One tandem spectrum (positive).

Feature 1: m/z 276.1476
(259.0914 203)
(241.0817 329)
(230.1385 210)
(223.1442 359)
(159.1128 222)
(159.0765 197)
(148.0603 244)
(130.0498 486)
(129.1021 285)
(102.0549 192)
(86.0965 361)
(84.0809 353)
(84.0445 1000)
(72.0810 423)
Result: Low-mass fragments fit 102.0549 C4H8NO2+, 86.0965 C5H12N+, 84.0809 C5H10N+, 84.0445 C4H6NO+, 72.0810 C4H10N+. Possible markers: 86.0965 (leucine or isoleucine immonium), 84.0809 (lysine or pipecolate immonium), 84.0445 (glutamate or glutamine fragment). No confident formula. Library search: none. Retention 20 s.

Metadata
Organism or sample type: Mus musculus
Instrument: Q Exactive
Method: C18 UHPLC, Q Exactive, positive mode
Strain: C57BL/6N
Material: feces
Project: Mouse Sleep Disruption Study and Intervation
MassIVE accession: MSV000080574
